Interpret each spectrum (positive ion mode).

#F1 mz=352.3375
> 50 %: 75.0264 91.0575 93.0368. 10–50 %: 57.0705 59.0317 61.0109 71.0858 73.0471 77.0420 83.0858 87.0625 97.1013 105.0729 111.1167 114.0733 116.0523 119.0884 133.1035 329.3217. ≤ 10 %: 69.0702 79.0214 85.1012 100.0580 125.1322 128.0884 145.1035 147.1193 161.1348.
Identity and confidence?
Fragments with one fitting formula: 125.1322 C9H17+, 111.1167 C8H15+, 97.1013 C7H13+, 85.1012 C6H13+, 83.0858 C6H11+, 71.0858 C5H11+, 69.0702 C5H9+. No confident formula. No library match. Eluted at 1353 s.

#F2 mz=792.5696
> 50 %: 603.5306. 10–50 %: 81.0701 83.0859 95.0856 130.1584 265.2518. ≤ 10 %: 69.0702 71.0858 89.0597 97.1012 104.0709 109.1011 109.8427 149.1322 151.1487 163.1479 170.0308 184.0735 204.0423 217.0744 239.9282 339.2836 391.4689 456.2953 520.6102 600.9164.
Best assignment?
The ion is C42H83NO10P+. Eluted at 1356 s.

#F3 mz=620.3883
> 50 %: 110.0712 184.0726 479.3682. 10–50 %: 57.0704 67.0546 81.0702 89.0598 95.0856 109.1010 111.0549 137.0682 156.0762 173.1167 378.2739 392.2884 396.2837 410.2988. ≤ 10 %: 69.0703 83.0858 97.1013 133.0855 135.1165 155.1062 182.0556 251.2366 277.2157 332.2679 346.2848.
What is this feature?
Best ion formula, uncertain: C31H59NO9P+. Eluted at 1351 s.

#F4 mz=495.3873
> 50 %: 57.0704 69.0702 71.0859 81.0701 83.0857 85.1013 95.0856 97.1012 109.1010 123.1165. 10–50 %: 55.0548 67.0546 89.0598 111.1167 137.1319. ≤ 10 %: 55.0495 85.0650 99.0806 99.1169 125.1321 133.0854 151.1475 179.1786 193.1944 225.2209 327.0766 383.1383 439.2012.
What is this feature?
C26H55O8+; most likely C26H54O8 as [M+H]+. No structure assigned. Class: Organooxygen compounds. A better scan would help confirm this. Estimated probability 0.90. Eluted at 1354 s.
Ranked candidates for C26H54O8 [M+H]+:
  0.41 Dodecylheptaglycol, CCCCCCCCCCCCOCCOCCOCCOCCOCCOCCOCCO
  0.59 not listed
Annotated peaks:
  55.0548 C4H7+
  57.0704 C4H9+
  67.0546 C5H7+
  69.0702 C5H9+
  71.0859 C5H11+
  81.0701 C6H9+
  83.0857 C6H11+
  85.1013 C6H13+
  89.0598 C4H9O2+
  95.0856 C7H11+
  97.1012 C7H13+
  109.1010 C8H13+
  111.1167 C8H15+
  123.1165 C9H15+
  125.1321 C9H17+
  133.0854 C6H13O3+
  137.1319 C10H17+
  151.1475 C11H19+
  193.1944 C14H25+

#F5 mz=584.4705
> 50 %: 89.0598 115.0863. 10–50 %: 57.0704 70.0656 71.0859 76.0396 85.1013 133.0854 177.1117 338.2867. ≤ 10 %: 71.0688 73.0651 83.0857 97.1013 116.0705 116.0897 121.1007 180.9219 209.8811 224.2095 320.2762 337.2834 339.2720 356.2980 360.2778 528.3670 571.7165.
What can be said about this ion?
[M+NH4]+ of C30H62O9; a weak lead is CCCCCCCCCCCCCCOCCOCCOCCOCCOCCOCCOCCOCCO or something close to it. Class: Organooxygen compounds. Estimated probability 0.52. Eluted at 1348 s.
Ranked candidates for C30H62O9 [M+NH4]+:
  0.38 CCCCCCCCCCCCCCOCCOCCOCCOCCOCCOCCOCCOCCO
  0.62 not listed
Annotated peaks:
  57.0704 C4H9+
  71.0859 C5H11+
  73.0651 C4H9O+
  83.0857 C6H11+
  85.1013 C6H13+
  89.0598 C4H9O2+
  133.0854 C6H13O3+
  177.1117 C8H17O4+

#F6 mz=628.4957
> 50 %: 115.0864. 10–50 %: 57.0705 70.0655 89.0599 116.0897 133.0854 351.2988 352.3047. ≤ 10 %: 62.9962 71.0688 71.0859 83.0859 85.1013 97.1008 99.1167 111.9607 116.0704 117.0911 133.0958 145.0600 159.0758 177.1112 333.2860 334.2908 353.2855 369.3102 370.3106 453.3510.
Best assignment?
The ion is C32H70NO10+. A better scan would help confirm this. Some main peaks are unassigned, so the spectrum may be mixed. Eluted at 1342 s.

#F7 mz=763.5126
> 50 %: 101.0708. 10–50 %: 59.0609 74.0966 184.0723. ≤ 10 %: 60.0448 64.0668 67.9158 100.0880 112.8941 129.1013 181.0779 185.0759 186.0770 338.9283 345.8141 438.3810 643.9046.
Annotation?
Fragments with one fitting formula: 101.0708 C4H9N2O+, 74.0966 C4H12N+, 60.0448 C2H6NO+, 59.0609 C2H7N2+. No confident formula. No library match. Eluted at 1354 s.

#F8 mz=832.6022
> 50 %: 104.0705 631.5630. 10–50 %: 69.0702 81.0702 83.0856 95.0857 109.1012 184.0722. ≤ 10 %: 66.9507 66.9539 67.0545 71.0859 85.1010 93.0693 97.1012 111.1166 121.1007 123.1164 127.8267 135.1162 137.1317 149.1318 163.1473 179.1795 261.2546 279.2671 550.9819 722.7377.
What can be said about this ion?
Fragments with one fitting formula: 123.1164 C9H15+, 121.1007 C9H13+, 109.1012 C8H13+, 104.0705 C4H10NO2+, 97.1012 C7H13+, 95.0857 C7H11+, 83.0856 C6H11+, 81.0702 C6H9+, 69.0702 C5H9+, 67.0545 C5H7+. No confident formula. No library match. Eluted at 1350 s.

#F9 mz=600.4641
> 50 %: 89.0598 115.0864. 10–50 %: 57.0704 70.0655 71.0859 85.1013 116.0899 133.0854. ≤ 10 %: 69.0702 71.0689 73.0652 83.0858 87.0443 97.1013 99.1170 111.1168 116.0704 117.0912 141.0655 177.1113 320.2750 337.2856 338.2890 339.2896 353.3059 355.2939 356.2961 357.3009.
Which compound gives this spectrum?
Likely Polidocanol, CCCCCCCCCCCCOCCOCCOCCOCCOCCOCCOCCOCCOCCO or a close isomer (C30H62O10, [M+NH4]+). Class: Organooxygen compounds. Estimated probability 0.82. Eluted at 1340 s.
Ranked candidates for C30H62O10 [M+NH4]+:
  0.82 Polidocanol, CCCCCCCCCCCCOCCOCCOCCOCCOCCOCCOCCOCCOCCO
  0.18 not listed
Annotated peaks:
  57.0704 C4H9+
  69.0702 C5H9+
  71.0859 C5H11+
  73.0652 C4H9O+
  85.1013 C6H13+
  87.0443 C4H7O2+
  89.0598 C4H9O2+
  133.0854 C6H13O3+
  177.1113 C8H17O4+

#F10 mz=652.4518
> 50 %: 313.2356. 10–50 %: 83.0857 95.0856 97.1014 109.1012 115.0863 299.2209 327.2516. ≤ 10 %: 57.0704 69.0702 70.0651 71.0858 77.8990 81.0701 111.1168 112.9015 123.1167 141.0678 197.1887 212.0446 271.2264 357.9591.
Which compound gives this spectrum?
Best ion formula, uncertain: C33H67NO9P+. Estimated probability 0.65. Eluted at 1349 s.
Annotated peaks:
  57.0704 C4H9+
  83.0857 C6H11+
  95.0856 C7H11+
  97.1014 C7H13+
  109.1012 C8H13+
  111.1168 C8H15+
  123.1167 C9H15+
  299.2209 C17H31O4+
  313.2356 C18H33O4+
  327.2516 C19H35O4+

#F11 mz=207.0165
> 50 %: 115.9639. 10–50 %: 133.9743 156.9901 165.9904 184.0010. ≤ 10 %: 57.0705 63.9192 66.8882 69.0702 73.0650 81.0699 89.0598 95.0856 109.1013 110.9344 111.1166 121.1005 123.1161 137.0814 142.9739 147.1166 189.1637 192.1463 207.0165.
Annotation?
Reads as inorganic or metal-containing ion. Estimated probability 0.80. Eluted at 1347 s.

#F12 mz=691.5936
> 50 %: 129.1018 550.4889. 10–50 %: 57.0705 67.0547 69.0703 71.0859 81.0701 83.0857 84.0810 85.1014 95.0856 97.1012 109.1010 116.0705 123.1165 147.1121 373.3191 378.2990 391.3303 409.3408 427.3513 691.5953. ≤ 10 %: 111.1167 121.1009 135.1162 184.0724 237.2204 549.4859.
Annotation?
Best ion formula, uncertain: C42H79N2O5+. Estimated probability 0.64. Eluted at 1344 s.
Annotated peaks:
  57.0705 C4H9+
  67.0547 C5H7+
  69.0703 C5H9+
  71.0859 C5H11+
  81.0701 C6H9+
  83.0857 C6H11+
  84.0810 C5H10N+
  85.1014 C6H13+
  95.0856 C7H11+
  97.1012 C7H13+
  109.1010 C8H13+
  111.1167 C8H15+
  116.0705 C5H10NO2+
  121.1009 C9H13+
  123.1165 C9H15+
  129.1018 C6H13N2O+
  135.1162 C10H15+
  147.1121 C6H15N2O2+
  237.2204 C16H29O+
  378.2990 C23H40NO3+
  391.3303 C24H43N2O2+
  409.3408 C24H45N2O3+
  427.3513 C24H47N2O4+
  549.4859 C35H65O4+
  691.5953 precursor

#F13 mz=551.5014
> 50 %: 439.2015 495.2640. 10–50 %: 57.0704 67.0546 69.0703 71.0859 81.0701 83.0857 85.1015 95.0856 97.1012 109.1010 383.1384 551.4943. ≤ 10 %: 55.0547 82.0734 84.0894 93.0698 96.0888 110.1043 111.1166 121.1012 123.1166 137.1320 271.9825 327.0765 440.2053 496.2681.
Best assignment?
The ion is C35H67O4+. Eluted at 1347 s.

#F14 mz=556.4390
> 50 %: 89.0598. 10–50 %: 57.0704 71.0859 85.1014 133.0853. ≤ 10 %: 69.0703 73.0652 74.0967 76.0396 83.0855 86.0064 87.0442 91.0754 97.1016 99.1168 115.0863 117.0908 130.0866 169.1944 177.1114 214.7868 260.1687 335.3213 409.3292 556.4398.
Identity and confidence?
Likely Octaethylene glycol monododecyl ether, CCCCCCCCCCCCOCCOCCOCCOCCOCCOCCOCCOCCO or a close isomer (C28H58O9, [M+NH4]+). Class: Organooxygen compounds. Estimated probability 0.74. Eluted at 1346 s.
Ranked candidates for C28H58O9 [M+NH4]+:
  0.74 Octaethylene glycol monododecyl ether, CCCCCCCCCCCCOCCOCCOCCOCCOCCOCCOCCOCCO
  0.26 not listed
Annotated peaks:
  57.0704 C4H9+
  71.0859 C5H11+
  85.1014 C6H13+
  89.0598 C4H9O2+
  117.0908 C6H13O2+
  133.0853 C6H13O3+
  177.1114 C8H17O4+
  556.4398 precursor

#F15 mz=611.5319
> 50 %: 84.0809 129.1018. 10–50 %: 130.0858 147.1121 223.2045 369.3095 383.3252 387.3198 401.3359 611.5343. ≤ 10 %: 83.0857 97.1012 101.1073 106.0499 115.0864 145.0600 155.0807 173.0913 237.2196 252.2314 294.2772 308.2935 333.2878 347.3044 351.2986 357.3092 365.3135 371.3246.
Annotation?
[M+H]+ of C36H70N2O5; a weak lead is 5-amino-2-(9-undecanoyloxyicosanoylamino)pentanoic acid, CCCCCCCCCCCC(CCCCCCCC(=O)NC(CCCN)C(=O)O)OC(=O)CCCCCCCCCC or something close to it. Class: Carboxylic acids and derivatives. Estimated probability 0.53. Eluted at 1355 s.
Annotated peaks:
  83.0857 C6H11+
  84.0809 C5H10N+
  97.1012 C7H13+
  106.0499 C3H8NO3+
  115.0864 C5H11N2O+
  129.1018 C6H13N2O+
  130.0858 C6H12NO2+
  145.0600 C5H9N2O3+
  147.1121 C6H15N2O2+
  173.0913 C7H13N2O3+
  223.2045 C15H27O+
  252.2314 C16H30NO+
  351.2986 C21H39N2O2+
  357.3092 C20H41N2O3+
  369.3095 C21H41N2O3+
  383.3252 C22H43N2O3+
  387.3198 C21H43N2O4+
  401.3359 C22H45N2O4+
  611.5343 precursor

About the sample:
Organism or sample type: Maribacter dokdonensis
Mass spectrometer: Q Exactive Plus
Preparation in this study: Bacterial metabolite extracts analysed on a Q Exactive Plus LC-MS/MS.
Material: bacterial metabolite extract
Setting: Wadden Sea isolate
Title: microbeMASST submission MPI Bremen
